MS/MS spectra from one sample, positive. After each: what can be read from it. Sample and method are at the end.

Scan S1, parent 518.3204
strong (>30%): 146.982 [C2H5NaO4P+] 313.274 [C19H37O3+] 459.248 [C21H41NaO7P+ (loss of C3H9N)]
medium (5-30%): 104.107 [C5H14NO+] 518.322 [precursor]
Assignment: Tentatively the lipid LPC 16:0 (C24H50NO7P, [M+Na]+). Confidence 0.64. Observed at 7.3 min.

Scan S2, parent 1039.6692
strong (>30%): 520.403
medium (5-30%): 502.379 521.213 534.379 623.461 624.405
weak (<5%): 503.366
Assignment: Tentative composition C52H101N2O14P2+. This scan alone may not settle the call. Some main peaks are unassigned, so the spectrum may be mixed. Observed at 6.7 min.

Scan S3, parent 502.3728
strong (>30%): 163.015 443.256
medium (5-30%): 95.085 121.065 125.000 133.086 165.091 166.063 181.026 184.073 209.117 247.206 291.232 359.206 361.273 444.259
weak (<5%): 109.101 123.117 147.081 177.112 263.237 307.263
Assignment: Tentative composition C27H52NO7+. Observed at 6.7 min.

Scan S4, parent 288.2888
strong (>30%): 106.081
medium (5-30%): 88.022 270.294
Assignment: Composition C17H38NO2+; not identified further. Observed at 7.3 min.

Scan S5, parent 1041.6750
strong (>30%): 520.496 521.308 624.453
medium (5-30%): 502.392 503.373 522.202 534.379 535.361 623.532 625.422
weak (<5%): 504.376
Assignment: Tentative composition C52H101N2O14P2+. The selected precursor is its M+2 isotope peak. Observed at 6.8 min.

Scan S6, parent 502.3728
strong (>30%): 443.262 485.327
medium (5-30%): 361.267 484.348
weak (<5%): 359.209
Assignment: Composition C27H52NO7+; not identified further. This scan alone may not settle the call. Some main peaks are unassigned, so the spectrum may be mixed. Observed at 6.7 min.

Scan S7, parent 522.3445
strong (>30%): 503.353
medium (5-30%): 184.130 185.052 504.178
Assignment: Composition C26H51NO7P+; not identified further. The selected precursor is its M+2 isotope peak. Observed at 6.7 min.

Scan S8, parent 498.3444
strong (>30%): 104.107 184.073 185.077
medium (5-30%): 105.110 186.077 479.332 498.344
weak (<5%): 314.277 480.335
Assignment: Tentative composition C24H51NO7P+. The selected precursor is its M+2 isotope peak. Confidence 0.85. Observed at 7.3 min.

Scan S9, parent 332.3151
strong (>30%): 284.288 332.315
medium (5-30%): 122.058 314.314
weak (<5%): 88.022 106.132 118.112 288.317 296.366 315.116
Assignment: Tentative composition C19H42NO3+. This scan alone may not settle the call. Observed at 7.3 min.

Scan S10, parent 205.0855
strong (>30%): 121.101 [C9H13+ (loss of C3O3)] 130.001 149.096 [C10H13O+ (loss of C2O2)]
Assignment: C12H13O3+; most likely C12H12O3 as [M+H]+. No structure assigned. Confidence 0.73. Observed at 7.1 min.
Candidates for C12H12O3 [M+H]+, with the chance of each: 3-but-3-en-1-ynyl-4,4-dimethoxycyclohexa-2,5-dien-1-one, C=CC#CC1=CC(=O)C=CC1(OC)OC: 0.33; 5-ethyl-5-methylcyclohepta[c]furan-1,3-dione, CCC1(C)C=CC=C2C(=O)OC(=O)C2=C1: 0.04; 8-methoxy-4,6-dimethylchromen-2-one, COc1cc(C)cc2c(C)cc(=O)oc12: 0.03; none of these: 0.60

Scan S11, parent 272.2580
strong (>30%): 244.263 [C15H34NO+ (loss of CO)] 272.259 [precursor]
medium (5-30%): 254.248 [C16H32NO+ (loss of H2O)]
weak (<5%): 90.055 [C3H8NO2+]
Assignment: C16H34NO2+; most likely C16H33NO2 as [M+H]+. No structure assigned. Confidence 0.84. Observed at 7.1 min.

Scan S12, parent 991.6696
strong (>30%): 496.323
medium (5-30%): 478.353 [C28H48NO5+] 510.358 [C32H48NO4+] 679.407 [C29H65N2O11P2+]
Assignment: Tentative composition C48H101N2O14P2+. This scan alone may not settle the call. Confidence 0.75. Observed at 7.2 min.

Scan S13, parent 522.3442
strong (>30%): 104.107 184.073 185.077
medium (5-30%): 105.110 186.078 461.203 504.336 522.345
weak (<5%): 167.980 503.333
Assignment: Mass differences fit H2O to 504.336. Low-mass fragments fit 104.107 C5H14NO+. Often a marker: 104.107 (choline); isomers are possible. No confident formula. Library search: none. Observed at 6.9 min.

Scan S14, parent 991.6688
strong (>30%): 496.348
medium (5-30%): 478.347 [C35H44N+] 497.173 510.333 [C28H49NO5P+] 599.398 600.326 [C23H56NO12P2+]
weak (<5%): 479.295
Assignment: Composition C48H101N2O14P2+; not identified further. This scan alone may not settle the call. Confidence 0.96. Observed at 7.4 min.

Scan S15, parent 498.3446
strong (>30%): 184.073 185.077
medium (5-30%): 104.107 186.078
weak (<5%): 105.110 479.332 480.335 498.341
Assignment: Tentative composition C24H51NO7P+. The selected precursor is its M+2 isotope peak. Confidence 0.81. Observed at 7.1 min.

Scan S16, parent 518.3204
strong (>30%): 146.982 [C2H5NaO4P+] 313.274 [C19H37O3+] 459.248 [C21H41NaO7P+ (loss of C3H9N)]
medium (5-30%): 518.322 [precursor]
weak (<5%): 104.107 335.256
Assignment: Tentatively the lipid LPC 16:0 (C24H50NO7P, [M+Na]+). Confidence 0.64. Observed at 7.1 min.

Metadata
Organism: Homo sapiens
Method: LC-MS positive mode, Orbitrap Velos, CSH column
Material: plasma
Extract: modified Folch chloroform/methanol
Study: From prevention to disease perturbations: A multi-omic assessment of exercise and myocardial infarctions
